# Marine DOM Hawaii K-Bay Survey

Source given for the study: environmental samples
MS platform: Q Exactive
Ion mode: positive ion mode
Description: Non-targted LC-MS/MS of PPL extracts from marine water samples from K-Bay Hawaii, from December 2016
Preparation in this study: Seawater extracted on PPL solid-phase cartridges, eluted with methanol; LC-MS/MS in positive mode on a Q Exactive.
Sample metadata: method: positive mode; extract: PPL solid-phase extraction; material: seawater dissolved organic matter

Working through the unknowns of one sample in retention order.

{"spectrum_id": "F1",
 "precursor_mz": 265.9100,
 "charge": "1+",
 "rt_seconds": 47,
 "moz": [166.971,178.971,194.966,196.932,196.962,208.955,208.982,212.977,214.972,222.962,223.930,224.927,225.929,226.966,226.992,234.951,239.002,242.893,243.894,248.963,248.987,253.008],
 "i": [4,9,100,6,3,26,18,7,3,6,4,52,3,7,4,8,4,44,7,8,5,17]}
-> Reads as inorganic or metal-containing ion. Estimated probability 0.65.

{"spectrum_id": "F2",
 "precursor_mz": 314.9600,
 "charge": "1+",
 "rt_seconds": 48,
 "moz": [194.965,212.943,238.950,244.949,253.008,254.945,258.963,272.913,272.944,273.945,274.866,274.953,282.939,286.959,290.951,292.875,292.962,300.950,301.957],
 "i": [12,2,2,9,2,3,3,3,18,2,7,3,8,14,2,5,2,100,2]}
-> Reads as inorganic or metal-containing ion. Estimated probability 0.65.

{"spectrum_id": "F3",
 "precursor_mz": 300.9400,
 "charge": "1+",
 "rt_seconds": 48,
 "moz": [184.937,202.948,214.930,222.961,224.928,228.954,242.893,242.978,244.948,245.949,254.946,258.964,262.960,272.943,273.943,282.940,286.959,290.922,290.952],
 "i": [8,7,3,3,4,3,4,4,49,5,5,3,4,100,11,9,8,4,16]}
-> Reads as inorganic or metal-containing ion. Estimated probability 0.80.
